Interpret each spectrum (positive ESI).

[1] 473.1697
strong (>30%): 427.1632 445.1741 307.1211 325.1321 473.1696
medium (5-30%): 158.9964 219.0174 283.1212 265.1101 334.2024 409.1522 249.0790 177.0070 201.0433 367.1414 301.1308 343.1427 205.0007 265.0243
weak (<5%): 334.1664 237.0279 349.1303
Likely metal adduct ion. (p = 0.50). tR 3.8 min.

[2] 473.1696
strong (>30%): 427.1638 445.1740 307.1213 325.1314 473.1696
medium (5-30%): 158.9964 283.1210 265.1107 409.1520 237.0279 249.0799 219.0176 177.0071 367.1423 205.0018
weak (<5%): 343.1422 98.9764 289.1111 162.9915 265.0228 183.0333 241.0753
Likely metal adduct ion. (p = 0.50). tR 3.8 min.

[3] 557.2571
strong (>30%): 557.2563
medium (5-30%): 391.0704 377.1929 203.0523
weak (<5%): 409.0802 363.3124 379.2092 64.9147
Best ion formula, uncertain: C25H42NaO12+. (p = 0.83). tR 3.9 min.
Fragment ions: 203.0523 C6H12NaO6+ | 377.1929 C19H30NaO6+ | 379.2092 C19H32NaO6+ | 557.2563 C25H42NaO12+ precursor

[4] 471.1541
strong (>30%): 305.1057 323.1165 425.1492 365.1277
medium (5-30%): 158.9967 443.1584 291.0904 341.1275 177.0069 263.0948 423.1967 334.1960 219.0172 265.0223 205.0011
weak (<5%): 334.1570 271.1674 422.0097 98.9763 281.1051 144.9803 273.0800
Reads as iron adduct ion (FeC18H31N4O7+). (p = 0.54). tR 3.9 min.

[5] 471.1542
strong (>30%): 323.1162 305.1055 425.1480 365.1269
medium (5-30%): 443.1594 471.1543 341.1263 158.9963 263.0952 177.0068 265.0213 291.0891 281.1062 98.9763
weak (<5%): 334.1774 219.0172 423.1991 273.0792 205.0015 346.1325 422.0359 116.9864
Ranked ion formulas (unconfirmed): C19H27N4O8S+ (score 0.08, explains 88%). Precursor loses CO to 443.1594, CH2O2 to 425.1480. tR 3.9 min.

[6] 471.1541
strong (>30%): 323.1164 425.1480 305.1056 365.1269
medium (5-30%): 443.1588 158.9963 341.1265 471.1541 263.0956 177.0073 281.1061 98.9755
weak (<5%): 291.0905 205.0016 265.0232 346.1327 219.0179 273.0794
Ranked ion formulas (unconfirmed): C18H31O12S+ (score 0.30, explains 91%); C19H27N4O8S+ (score 0.14, explains 100%). Precursor loses CO to 443.1588, CH2O2 to 425.1480. tR 3.9 min.

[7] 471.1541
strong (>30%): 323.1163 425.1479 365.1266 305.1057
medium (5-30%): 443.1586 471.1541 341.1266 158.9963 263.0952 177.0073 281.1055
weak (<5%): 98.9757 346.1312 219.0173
Ranked ion formulas (unconfirmed): C19H27N4O8S+ (score 0.14, explains 97%). Precursor loses CO to 443.1586, CH2O2 to 425.1479. tR 3.9 min.

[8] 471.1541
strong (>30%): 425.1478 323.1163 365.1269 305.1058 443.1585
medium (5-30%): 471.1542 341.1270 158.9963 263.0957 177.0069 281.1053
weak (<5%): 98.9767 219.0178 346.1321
Ranked ion formulas (unconfirmed): C19H27N4O8S+ (score 0.14, explains 96%). Precursor loses CO to 443.1585, CH2O2 to 425.1478. tR 4.0 min.

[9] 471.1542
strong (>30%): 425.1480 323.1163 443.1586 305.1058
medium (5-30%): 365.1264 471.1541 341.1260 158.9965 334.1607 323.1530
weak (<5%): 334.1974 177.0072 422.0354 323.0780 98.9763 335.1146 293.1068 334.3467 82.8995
Ranked ion formulas (unconfirmed): C18H31O12S+ (score 0.23, explains 82%); C19H27N4O8S+ (score 0.17, explains 85%). Precursor loses CO to 443.1586, CH2O2 to 425.1480. tR 4.0 min.

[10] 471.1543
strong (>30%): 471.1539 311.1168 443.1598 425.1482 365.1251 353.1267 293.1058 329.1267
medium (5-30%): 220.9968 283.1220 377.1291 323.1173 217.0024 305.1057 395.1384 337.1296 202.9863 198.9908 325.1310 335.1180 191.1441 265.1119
Ranked ion formulas (unconfirmed): C18H31O12S+ (score 0.14, explains 95%); C19H27N4O8S+ (score 0.13, explains 100%). Precursor loses CO to 443.1598, CH2O2 to 425.1482. tR 4.1 min.

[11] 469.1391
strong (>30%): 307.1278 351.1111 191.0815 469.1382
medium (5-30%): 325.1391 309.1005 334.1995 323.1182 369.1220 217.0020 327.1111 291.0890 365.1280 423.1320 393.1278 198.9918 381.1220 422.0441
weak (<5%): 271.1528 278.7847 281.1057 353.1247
Ranked ion formulas (unconfirmed): C19H25N4O8S+ (score 0.13, explains 88%). tR 4.2 min.

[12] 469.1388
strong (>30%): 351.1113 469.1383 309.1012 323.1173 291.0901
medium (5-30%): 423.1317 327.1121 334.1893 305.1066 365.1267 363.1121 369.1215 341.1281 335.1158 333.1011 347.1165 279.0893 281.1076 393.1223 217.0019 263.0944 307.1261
Ranked ion formulas (unconfirmed): C19H25N4O8S+ (score 0.10, explains 95%). tR 4.2 min.

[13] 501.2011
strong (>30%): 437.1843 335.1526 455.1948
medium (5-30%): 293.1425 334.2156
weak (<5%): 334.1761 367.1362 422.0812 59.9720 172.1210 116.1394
Ranked ion formulas (unconfirmed): C29H29N2O6+ (score 0.40, explains 88%). Precursor loses CH2O2 to 455.1948, CH2O2 + H2O to 437.1843. tR 4.3 min.

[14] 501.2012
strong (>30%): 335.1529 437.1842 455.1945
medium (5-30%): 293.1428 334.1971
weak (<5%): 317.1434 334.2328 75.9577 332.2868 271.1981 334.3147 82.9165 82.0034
Ranked ion formulas (unconfirmed): C21H33N4O8S+ (score 0.13, explains 85%). Precursor loses CH2O2 to 455.1945, CH2O2 + H2O to 437.1842. tR 4.3 min.

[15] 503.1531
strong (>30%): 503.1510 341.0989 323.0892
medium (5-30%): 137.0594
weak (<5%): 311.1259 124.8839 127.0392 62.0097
C23H28NaO11+; most likely C23H28O11 as [M+Na]+. No structure assigned. (p = 0.82). tR 4.4 min.
Fragment ions: 137.0594 C8H9O2+ | 311.1259 C17H20NaO4+ | 323.0892 C17H16NaO5+ | 341.0989 C17H18NaO6+ | 503.1510 C23H28NaO11+ precursor

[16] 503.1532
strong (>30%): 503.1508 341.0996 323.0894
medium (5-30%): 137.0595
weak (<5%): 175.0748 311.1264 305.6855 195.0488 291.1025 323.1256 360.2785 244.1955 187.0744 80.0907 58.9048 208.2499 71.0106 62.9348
C23H28NaO11+; most likely C23H28O11 as [M+Na]+. No structure assigned. (p = 0.82). tR 4.4 min.
Fragment ions: 137.0595 C8H9O2+ | 175.0748 C11H11O2+ | 311.1264 C17H20NaO4+ | 323.0894 C17H16NaO5+ | 341.0996 C17H18NaO6+ | 503.1508 C23H28NaO11+ precursor

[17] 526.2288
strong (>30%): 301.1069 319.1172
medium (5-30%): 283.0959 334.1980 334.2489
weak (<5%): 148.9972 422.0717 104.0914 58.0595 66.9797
Best ion formula, uncertain: C25H36NO11+. (p = 0.83). tR 4.4 min.
Fragment ions: 283.0959 C17H15O4+ | 301.1069 C17H17O5+ | 319.1172 C17H19O6+
Structure candidates for C25H32O11 [M+NH4]+, most likely first: COc1cc(C2Oc3cc(CCCOC4OC(OC)C(O)C(O)C4O)ccc3OC2CO)ccc1O, p=0.11 | something else, p=0.89

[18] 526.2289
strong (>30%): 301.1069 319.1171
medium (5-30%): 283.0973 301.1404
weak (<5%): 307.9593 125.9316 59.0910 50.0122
Best ion formula, uncertain: C25H36NO11+. (p = 0.83). tR 4.4 min.
Fragment ions: 283.0973 C17H15O4+ | 301.1069 C17H17O5+ | 319.1171 C17H19O6+
Structure candidates for C25H32O11 [M+NH4]+, most likely first: COc1cc(C2Oc3cc(CCCOC4OC(OC)C(O)C(O)C4O)ccc3OC2CO)ccc1O, p=0.11 | something else, p=0.89

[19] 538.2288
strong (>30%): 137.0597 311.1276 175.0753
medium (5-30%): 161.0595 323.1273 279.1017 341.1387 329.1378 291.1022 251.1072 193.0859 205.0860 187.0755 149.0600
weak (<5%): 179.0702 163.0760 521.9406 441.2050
Tentatively COc1cc(C2Oc3c(OC)cc(C=CCO)cc3C2COC2OC(CO)C(O)C(O)C2O)ccc1O or a related isomer (C26H32O11, [M+NH4]+). Likely class: 2-arylbenzofuran flavonoids. (p = 0.51). tR 4.4 min.
Fragment ions: 137.0597 C8H9O2+ | 149.0600 C9H9O2+ | 161.0595 C10H9O2+ | 175.0753 C11H11O2+ | 179.0702 C10H11O3+ | 187.0755 C12H11O2+ | 193.0859 C11H13O3+ | 205.0860 C12H13O3+ | 251.1072 C17H15O2+ | 279.1017 C18H15O3+ | 291.1022 C19H15O3+ | 311.1276 C19H19O4+ | 329.1378 C19H21O5+ | 341.1387 C20H21O5+
Structure candidates for C26H32O11 [M+NH4]+, most likely first: Dehydrodiconiferyl alcohol 4-O-beta-D-glucopyranoside, COc1cc(C2Oc3c(OC)cc(C=CCO)cc3C2CO)ccc1OC1OC(CO)C(O)C(O)C1O, p=0.30 | COc1cc(C2Oc3c(OC)cc(C=CCO)cc3C2COC2OC(CO)C(O)C(O)C2O)ccc1O, p=0.05 | COc1cc(C2Oc3c(OC)cc(C=CCOC4OC(CO)C(O)C(O)C4O)cc3C2CO)ccc1O, p=0.05 | something else, p=0.60

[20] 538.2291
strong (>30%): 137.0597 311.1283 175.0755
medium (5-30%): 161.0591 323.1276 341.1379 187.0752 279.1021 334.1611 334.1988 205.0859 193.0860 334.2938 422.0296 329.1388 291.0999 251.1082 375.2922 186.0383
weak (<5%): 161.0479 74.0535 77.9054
Tentatively COc1cc(C2Oc3c(OC)cc(C=CCO)cc3C2COC2OC(CO)C(O)C(O)C2O)ccc1O or a related isomer (C26H32O11, [M+NH4]+). Likely class: 2-arylbenzofuran flavonoids. (p = 0.51). tR 4.4 min.
Fragment ions: 137.0597 C8H9O2+ | 161.0591 C10H9O2+ | 175.0755 C11H11O2+ | 187.0752 C12H11O2+ | 193.0860 C11H13O3+ | 205.0859 C12H13O3+ | 251.1082 C17H15O2+ | 279.1021 C18H15O3+ | 311.1283 C19H19O4+ | 329.1388 C19H21O5+ | 341.1379 C20H21O5+
Structure candidates for C26H32O11 [M+NH4]+, most likely first: Dehydrodiconiferyl alcohol 4-O-beta-D-glucopyranoside, COc1cc(C2Oc3c(OC)cc(C=CCO)cc3C2CO)ccc1OC1OC(CO)C(O)C(O)C1O, p=0.30 | COc1cc(C2Oc3c(OC)cc(C=CCO)cc3C2COC2OC(CO)C(O)C(O)C2O)ccc1O, p=0.05 | COc1cc(C2Oc3c(OC)cc(C=CCOC4OC(CO)C(O)C(O)C4O)cc3C2CO)ccc1O, p=0.05 | something else, p=0.60

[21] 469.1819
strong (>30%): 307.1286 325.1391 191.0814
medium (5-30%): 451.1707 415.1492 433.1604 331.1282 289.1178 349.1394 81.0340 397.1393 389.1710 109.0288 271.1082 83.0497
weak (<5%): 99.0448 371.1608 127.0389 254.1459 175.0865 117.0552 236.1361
Best ion formula, uncertain: C21H29N2O10+. (p = 0.85). tR 4.4 min.
Fragment ions: 81.0340 C5H5O+ | 83.0497 C5H7O+ | 99.0448 C5H7O2+ | 109.0288 C6H5O2+ | 127.0389 C6H7O3+ | 191.0814 C10H11N2O2+ | 271.1082 C15H15N2O3+ | 289.1178 C15H17N2O4+ | 307.1286 C15H19N2O5+ | 325.1391 C15H21N2O6+ | 331.1282 C17H19N2O5+ | 349.1394 C17H21N2O6+ | 371.1608 C20H23N2O5+ | 389.1710 C20H25N2O6+ | 397.1393 C21H21N2O6+ | 415.1492 C21H23N2O7+ | 433.1604 C21H25N2O8+ | 451.1707 C21H27N2O9+

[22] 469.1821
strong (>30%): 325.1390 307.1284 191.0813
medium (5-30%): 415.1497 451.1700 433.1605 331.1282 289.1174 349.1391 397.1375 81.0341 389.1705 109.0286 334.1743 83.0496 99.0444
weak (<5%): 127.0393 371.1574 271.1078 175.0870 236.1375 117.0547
Best ion formula, uncertain: C21H29N2O10+. (p = 0.85). tR 4.4 min.
Fragment ions: 81.0341 C5H5O+ | 83.0496 C5H7O+ | 99.0444 C5H7O2+ | 109.0286 C6H5O2+ | 127.0393 C6H7O3+ | 191.0813 C10H11N2O2+ | 289.1174 C15H17N2O4+ | 307.1284 C15H19N2O5+ | 325.1390 C15H21N2O6+ | 331.1282 C17H19N2O5+ | 349.1391 C17H21N2O6+ | 389.1705 C20H25N2O6+ | 397.1375 C18H23NO9+• | 415.1497 C21H23N2O7+ | 433.1605 C21H25N2O8+ | 451.1700 C21H27N2O9+

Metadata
Species: Symphytum officinale
Instrument: Orbitrap Fusion
Run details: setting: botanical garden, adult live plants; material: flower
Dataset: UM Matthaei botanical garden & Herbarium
Tags: Plant peptides
